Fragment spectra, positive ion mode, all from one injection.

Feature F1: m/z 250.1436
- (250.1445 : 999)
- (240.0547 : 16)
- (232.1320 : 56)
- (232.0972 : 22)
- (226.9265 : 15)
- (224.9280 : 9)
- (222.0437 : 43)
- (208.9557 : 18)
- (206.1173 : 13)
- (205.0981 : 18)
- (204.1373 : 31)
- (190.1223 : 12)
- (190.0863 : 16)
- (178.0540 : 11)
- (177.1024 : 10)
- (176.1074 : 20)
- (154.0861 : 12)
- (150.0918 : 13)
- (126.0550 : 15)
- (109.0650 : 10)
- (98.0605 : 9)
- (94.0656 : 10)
The ion is C14H20NO3+. Observed at 96 s.

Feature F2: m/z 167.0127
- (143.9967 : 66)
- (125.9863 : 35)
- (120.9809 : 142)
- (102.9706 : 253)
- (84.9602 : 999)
Likely inorganic or metal-containing ion. Observed at 120 s.

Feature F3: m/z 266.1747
- (266.1754 : 999) [C15H24NO3+ precursor]
- (249.1255 : 25)
- (248.1655 : 17) [C15H22NO2+ loss of H2O]
- (248.1268 : 29)
- (248.0904 : 10)
- (230.1180 : 9)
- (222.1480 : 9)
- (221.1291 : 19)
- (220.1700 : 9) [C14H22NO+ loss of CH2O2]
- (207.1137 : 13)
- (206.1172 : 14) [C12H16NO2+ loss of C3H8O]
- (204.1014 : 16) [C12H14NO2+ loss of C3H10O]
- (178.1226 : 12) [C11H16NO+ loss of C4H8O2]
- (164.1436 : 10) [C11H18N+ loss of C4H6O3]
- (164.1066 : 10) [C10H14NO+ loss of C5H10O2]
- (152.0571 : 21)
- (138.1279 : 12) [C9H16N+ loss of C6H8O3]
- (136.0754 : 9) [C8H10NO+ loss of C7H14O2]
- (129.1025 : 13)
- (86.0970 : 22) [C5H12N+ loss of C10H12O3]
- (84.0814 : 12) [C5H10N+ loss of C10H14O3]
- (81.0705 : 9) [C6H9+ loss of C9H15NO3]
C15H24NO3+; most likely C15H23NO3 as [M+H]+. No structure assigned. Observed at 120 s.
Candidates for C15H23NO3 [M+H]+, with the chance of each: Etilefrine pivalate, CCNCC(O)c1cccc(OC(=O)C(C)(C)C)c1: 10%; COc1cc(C(C)C)ccc1N(C)C(=O)C(C)(C)O: 4%; COc1ccc(C(C)C)cc1N(C)C(=O)C(C)(C)O: 4%; none of these: 82%

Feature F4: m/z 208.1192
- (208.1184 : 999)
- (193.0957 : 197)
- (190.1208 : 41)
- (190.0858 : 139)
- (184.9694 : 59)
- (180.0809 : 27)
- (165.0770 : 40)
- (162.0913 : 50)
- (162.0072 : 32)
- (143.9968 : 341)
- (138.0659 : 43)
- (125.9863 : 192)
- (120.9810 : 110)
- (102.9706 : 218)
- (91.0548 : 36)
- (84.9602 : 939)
Ion formula probably C9H14N5O+. This spectrum alone may not be enough to confirm it. Observed at 100 s.

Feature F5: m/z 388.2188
- (388.2151 : 139)
- (370.2088 : 817) [C16H28N5O5+ loss of H2O]
- (354.1665 : 94)
- (353.1828 : 176) [C16H25N4O5+ loss of H2O + NH3]
- (257.1245 : 203) [C10H17N4O4+ loss of C6H13NO2]
- (243.1338 : 283) [C11H19N2O4+ loss of C5H11N3O2]
- (242.1495 : 130) [C11H20N3O3+ loss of C5H10N2O3]
- (240.0976 : 999) [C10H14N3O4+ loss of C6H16N2O2]
- (239.1141 : 486) [C10H15N4O3+ loss of C6H15NO3]
- (223.0717 : 129)
- (212.1027 : 287) [C9H14N3O3+ loss of C7H16N2O3]
- (211.1191 : 350)
- (197.1283 : 248) [C10H17N2O2+ loss of C6H13N3O4]
- (195.0763 : 187) [C9H11N2O3+ loss of C7H19N3O3]
- (146.0924 : 143) [C5H12N3O2+]
- (132.1019 : 435) [C6H14NO2+]
- (129.0659 : 884) [C5H9N2O2+]
- (128.0819 : 549) [C5H10N3O+]
- (101.0715 : 123) [C4H9N2O+]
- (86.0970 : 503) [C5H12N+]
- (84.0449 : 958) [C4H6NO+]
- (83.0609 : 377) [C4H7N2+]
Tentatively Gln-Gln-Ile, CCC(C)C(NC(=O)C(CCC(N)=O)NC(=O)C(N)CCC(N)=O)C(=O)O or a related isomer (C16H29N5O6, [M+H]+). Observed at 128 s.
Candidates for C16H29N5O6 [M+H]+, with the chance of each: Gln-Gln-Leu, CC(C)CC(NC(=O)C(CCC(N)=O)NC(=O)C(N)CCC(N)=O)C(=O)O: 28%; Gln-Gln-Ile, CCC(C)C(NC(=O)C(CCC(N)=O)NC(=O)C(N)CCC(N)=O)C(=O)O: 15%; none of these: 57%

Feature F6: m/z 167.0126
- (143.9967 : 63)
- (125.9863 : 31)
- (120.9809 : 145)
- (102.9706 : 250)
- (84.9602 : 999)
Likely inorganic or metal-containing ion. Observed at 114 s.

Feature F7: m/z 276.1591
- (276.1603 : 999) [C16H22NO3+ precursor]
- (259.1450 : 13)
- (259.1099 : 16)
- (258.1505 : 35)
- (258.1247 : 13) [C16H18O3+•]
- (241.1073 : 9)
- (232.1329 : 9) [C14H18NO2+ loss of C2H4O]
- (231.1138 : 8)
- (230.1183 : 8) [C14H16NO2+ loss of C2H6O]
- (223.0974 : 11)
- (217.0987 : 8)
- (189.1236 : 9)
- (155.0699 : 10) [C8H11O3+ loss of C8H11N]
- (145.0617 : 10)
- (143.1178 : 12)
- (136.0759 : 12) [C8H10NO+ loss of C8H12O2]
- (132.1021 : 9) [C6H14NO2+ loss of C10H8O]
- (129.1029 : 8)
- (120.0814 : 9) [C8H10N+ loss of C8H12O3]
- (110.0602 : 9) [C6H8NO+ loss of C10H14O2]
- (86.0971 : 22) [C5H12N+ loss of C11H10O3]
- (84.0814 : 11) [C5H10N+ loss of C11H12O3]
The ion is C16H22NO3+. Observed at 128 s.

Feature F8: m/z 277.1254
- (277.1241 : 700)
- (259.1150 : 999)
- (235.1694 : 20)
Mass differences fit H2O to 259.1150. Candidate ion formulas, none certain: C16H21O2S+ 0.88. If right, neutral C16H20O2S, [M+H]+. Observed at 122 s.

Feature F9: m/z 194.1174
- (194.1170 : 999) [C11H16NO2+ precursor]
- (177.0897 : 15)
- (176.1066 : 124) [C11H14NO+ loss of H2O]
- (176.0697 : 35)
- (170.9725 : 22)
- (166.0860 : 35) [C9H12NO2+ loss of C2H4]
- (162.0909 : 19) [C10H12NO+ loss of CH4O]
- (152.0698 : 21)
- (148.1113 : 29)
- (148.0750 : 16)
- (147.1161 : 18)
- (138.0656 : 20)
- (137.0791 : 18)
- (136.0757 : 14) [C8H10NO+ loss of C3H6O]
- (135.0443 : 33) [C8H7O2+ loss of C3H9N]
- (134.0965 : 15) [C9H12N+ loss of C2H4O2]
- (134.0598 : 15) [C8H8NO+ loss of C3H8O]
- (130.0168 : 55)
- (121.0889 : 47) [C8H11N+•]
- (102.0550 : 24) [C4H8NO2+ loss of C7H8]
- (95.0605 : 16)
- (91.0547 : 234) [C7H7+ loss of C4H9NO2]
C11H16NO2+; most likely C11H15NO2 as [M+H]+. No structure assigned. Observed at 109 s.

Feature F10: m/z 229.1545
- (229.1557 : 245) [C11H21N2O3+ precursor]
- (116.0708 : 999) [C5H10NO2+ loss of C6H11NO]
- (86.0970 : 674) [C5H12N+ loss of C6H9NO3]
- (84.0812 : 25)
Tentatively H-Ile-Pro-OH, CCC(C)C(N)C(=O)N1CCCC1C(=O)O or a related isomer (C11H20N2O3, [M+H]+). Class: Carboxylic acids and derivatives. Observed at 129 s.
Candidates for C11H20N2O3 [M+H]+, with the chance of each: H-Ile-Pro-OH, CCC(C)C(N)C(=O)N1CCCC1C(=O)O: 18%; Leucylproline, CC(C)CC(N)C(=O)N1CCCC1C(=O)O: 14%; none of these: 68%

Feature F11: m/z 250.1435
- (250.1441 : 999) [C14H20NO3+ precursor]
- (232.1322 : 59)
- (232.0970 : 17)
- (226.9242 : 12)
- (218.1004 : 10)
- (214.1229 : 12) [C14H16NO+ loss of 2 H2O]
- (208.9554 : 20)
- (208.0967 : 11) [C11H14NO3+ loss of C3H6]
- (206.1173 : 9) [C12H16NO2+ loss of C2H4O]
- (205.0975 : 11)
- (204.1390 : 13) [C13H18NO+ loss of CH2O2]
- (204.1028 : 18) [C12H14NO2+ loss of C2H6O]
- (190.1230 : 24) [C12H16NO+ loss of C2H4O2]
- (190.0864 : 10) [C11H12NO2+ loss of C3H8O]
- (188.1071 : 9) [C12H14NO+ loss of C2H6O2]
- (176.1064 : 30) [C11H14NO+ loss of C3H6O2]
- (162.0911 : 9) [C10H12NO+ loss of C4H8O2]
- (154.0859 : 10) [C8H12NO2+ loss of C6H8O]
- (136.0617 : 12)
- (126.0552 : 12) [C6H8NO2+ loss of C8H12O]
- (95.0497 : 11) [C6H7O+ loss of C8H13NO2]
- (86.0969 : 11) [C5H12N+ loss of C9H8O3]
The ion is C14H20NO3+. Observed at 107 s.

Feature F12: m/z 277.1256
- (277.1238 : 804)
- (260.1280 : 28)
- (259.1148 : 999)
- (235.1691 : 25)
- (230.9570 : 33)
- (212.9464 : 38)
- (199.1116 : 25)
Mass differences fit H2O to 259.1148. Candidate ion formulas, none certain: C16H21O2S+ 0.85. If right, neutral C16H20O2S, [M+H]+. Observed at 116 s.

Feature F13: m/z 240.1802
- (195.1226 : 999) [C8H19O5+ loss of C2H7N]
- (177.1121 : 68) [C8H17O4+ loss of C2H9NO]
- (151.0965 : 60) [C6H15O4+ (piece *OCCOCCOCCO)]
- (133.0860 : 326)
- (107.0705 : 49) [C4H11O3+ (piece *OCCOCCO)]
- (89.0602 : 496) [C4H9O2+ loss of C6H17NO3]
Likely 3,6,9,12-Tetraoxatetradecan-1-ol, CCOCCOCCOCCOCCO (C10H22O5, [M+NH4]+). Class: Organooxygen compounds. Observed at 98 s.
Candidates for C10H22O5 [M+NH4]+, with the chance of each: 3,6,9,12-Tetraoxatetradecan-1-ol, CCOCCOCCOCCOCCO: 73%; none of these: 27%

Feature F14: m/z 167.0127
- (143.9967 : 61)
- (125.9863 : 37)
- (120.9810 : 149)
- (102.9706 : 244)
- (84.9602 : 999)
Likely inorganic or metal-containing ion. Observed at 127 s.

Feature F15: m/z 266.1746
- (266.1752 : 999) [C15H24NO3+ precursor]
- (249.1249 : 23)
- (248.1647 : 17) [C15H22NO2+ loss of H2O]
- (248.1302 : 25)
- (248.0907 : 9)
- (225.1221 : 10)
- (221.1268 : 21)
- (220.1337 : 9) [C13H18NO2+ loss of C2H6O]
- (207.1131 : 13)
- (206.1546 : 8) [C13H20NO+ loss of C2H4O2]
- (206.1178 : 17) [C12H16NO2+ loss of C3H8O]
- (164.1436 : 23) [C11H18N+ loss of C4H6O3]
- (164.1071 : 8) [C10H14NO+ loss of C5H10O2]
- (164.0699 : 8)
- (152.0573 : 6)
- (150.0550 : 6) [C8H8NO2+ loss of C7H16O]
- (138.1279 : 13) [C9H16N+ loss of C6H8O3]
- (135.0809 : 7) [C9H11O+ loss of C6H13NO2]
- (124.0759 : 7) [C7H10NO+ loss of C8H14O2]
- (120.0807 : 9) [C8H10N+ loss of C7H14O3]
- (105.0704 : 8) [C8H9+ loss of C7H15NO3]
- (86.0968 : 16) [C5H12N+ loss of C10H12O3]
C15H24NO3+; most likely C15H23NO3 as [M+H]+. No structure assigned. Observed at 113 s.
Candidates for C15H23NO3 [M+H]+, with the chance of each: Etilefrine pivalate, CCNCC(O)c1cccc(OC(=O)C(C)(C)C)c1: 11%; none of these: 89%

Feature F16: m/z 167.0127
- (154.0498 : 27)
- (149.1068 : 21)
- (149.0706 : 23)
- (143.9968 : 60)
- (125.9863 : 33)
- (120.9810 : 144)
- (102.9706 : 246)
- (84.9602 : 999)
Likely inorganic or metal-containing ion. Observed at 109 s.

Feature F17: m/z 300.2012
- (283.1750 : 55) [C12H27O7+ loss of NH3]
- (283.1234 : 49)
- (282.1383 : 28)
- (265.1445 : 42)
- (255.1350 : 71)
- (247.1342 : 37)
- (240.1971 : 27)
- (237.1340 : 110) [C10H21O6+ loss of C2H9NO]
- (219.1223 : 341) [C10H19O5+ loss of C2H11NO2]
- (219.1019 : 43)
- (179.1184 : 101)
- (133.0860 : 30)
- (131.0703 : 183) [C6H11O3+ loss of C6H19NO4]
- (124.0763 : 26)
- (112.0505 : 28)
- (109.0647 : 27)
- (91.9507 : 28)
- (89.0602 : 66) [C4H9O2+]
- (87.0446 : 999) [C4H7O2+]
- (86.0971 : 72)
- (84.0814 : 25)
- (84.0450 : 26)
Tentatively Hexaethylene glycol, OCCOCCOCCOCCOCCOCCO or a related isomer (C12H26O7, [M+NH4]+). Observed at 127 s.
Candidates for C12H26O7 [M+NH4]+, with the chance of each: Hexaethylene glycol, OCCOCCOCCOCCOCCOCCO: 29%; none of these: 71%

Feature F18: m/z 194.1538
- (194.1538 : 999) [C12H20NO+ precursor]
- (176.1429 : 12) [C12H18N+ loss of H2O]
- (176.1066 : 108)
- (176.0695 : 16)
- (166.0861 : 55)
- (162.0908 : 12)
- (159.1161 : 12)
- (152.0697 : 13)
- (151.0867 : 11)
- (149.0793 : 11)
- (148.1120 : 25) [C10H14N+ loss of C2H6O]
- (148.0750 : 20)
- (147.1167 : 265) [C11H15+ loss of CH5NO]
- (137.0790 : 17)
- (135.0442 : 23)
- (134.0957 : 12)
- (130.0166 : 29)
- (121.0887 : 31) [C8H11N+•]
- (112.0869 : 10)
- (105.0699 : 18) [C8H9+ loss of C4H11NO]
- (102.0551 : 27)
- (91.0547 : 226) [C7H7+ loss of C5H13NO]
C12H20NO+; most likely C12H19NO as [M+H]+. No structure assigned. Observed at 114 s.

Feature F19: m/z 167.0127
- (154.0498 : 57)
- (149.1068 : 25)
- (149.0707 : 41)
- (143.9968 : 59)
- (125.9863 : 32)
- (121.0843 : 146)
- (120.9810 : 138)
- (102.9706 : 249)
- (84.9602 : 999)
Likely inorganic or metal-containing ion. Observed at 97 s.

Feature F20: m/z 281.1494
- (281.1504 : 999) [C14H21N2O4+ precursor]
- (264.1261 : 41)
- (263.1390 : 263) [C14H19N2O3+ loss of H2O]
- (263.1021 : 38)
- (245.1291 : 244) [C14H17N2O2+ loss of 2 H2O]
- (234.9605 : 66)
- (216.9512 : 58)
- (203.1065 : 31) [C13H15O2+ loss of CH6N2O2]
- (182.0812 : 33) [C9H12NO3+ loss of C5H9NO]
- (175.1118 : 32) [C12H15O+ loss of C2H6N2O3]
- (175.0751 : 29) [C11H11O2+ loss of C3H10N2O2]
- (161.0957 : 36) [C11H13O+ loss of C3H8N2O3]
- (145.1013 : 33) [C11H13+ loss of C3H8N2O4]
- (136.0757 : 28) [C8H10NO+ loss of C6H11NO3]
- (133.1014 : 36) [C10H13+ loss of C4H8N2O4]
- (124.0758 : 33) [C7H10NO+ loss of C7H11NO3]
- (123.0793 : 153)
- (122.0714 : 55)
- (119.0858 : 35) [C9H11+ loss of C5H10N2O4]
- (105.0702 : 30) [C8H9+ loss of C6H12N2O4]
- (93.0700 : 28) [C7H9+ loss of C7H12N2O4]
- (82.9456 : 69)
The ion is C14H21N2O4+. This scan alone may not settle the call. Observed at 108 s.

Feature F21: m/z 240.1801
- (222.1484 : 29)
- (195.1227 : 999) [C8H19O5+ loss of C2H7N]
- (177.1121 : 62) [C8H17O4+ loss of C2H9NO]
- (151.0966 : 59) [C6H15O4+ (piece *OCCOCCOCCO)]
- (133.0860 : 317)
- (107.0705 : 47) [C4H11O3+ (piece *OCCOCCO)]
- (89.0602 : 520) [C4H9O2+ loss of C6H17NO3]
Likely 3,6,9,12-Tetraoxatetradecan-1-ol, CCOCCOCCOCCOCCO (C10H22O5, [M+NH4]+). Class: Organooxygen compounds. Observed at 104 s.
Candidates for C10H22O5 [M+NH4]+, with the chance of each: 3,6,9,12-Tetraoxatetradecan-1-ol, CCOCCOCCOCCOCCO: 73%; none of these: 27%

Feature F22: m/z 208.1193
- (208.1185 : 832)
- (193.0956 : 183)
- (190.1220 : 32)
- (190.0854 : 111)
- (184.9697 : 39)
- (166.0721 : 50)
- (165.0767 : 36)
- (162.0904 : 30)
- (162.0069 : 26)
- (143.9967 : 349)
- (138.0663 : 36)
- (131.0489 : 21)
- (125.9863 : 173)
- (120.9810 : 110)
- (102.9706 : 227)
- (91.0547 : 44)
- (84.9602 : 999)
Ion formula probably C9H14N5O+. This spectrum alone may not be enough to confirm it. Observed at 112 s.

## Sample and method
Source given for the study: environmental samples
MS platform: Q Exactive
Study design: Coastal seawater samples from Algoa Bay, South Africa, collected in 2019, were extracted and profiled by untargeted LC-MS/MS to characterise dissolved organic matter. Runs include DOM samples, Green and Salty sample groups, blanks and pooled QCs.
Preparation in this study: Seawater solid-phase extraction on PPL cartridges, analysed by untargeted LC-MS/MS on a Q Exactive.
Material: coastal sea water DOM
Extract: PPL solid-phase extraction
Project: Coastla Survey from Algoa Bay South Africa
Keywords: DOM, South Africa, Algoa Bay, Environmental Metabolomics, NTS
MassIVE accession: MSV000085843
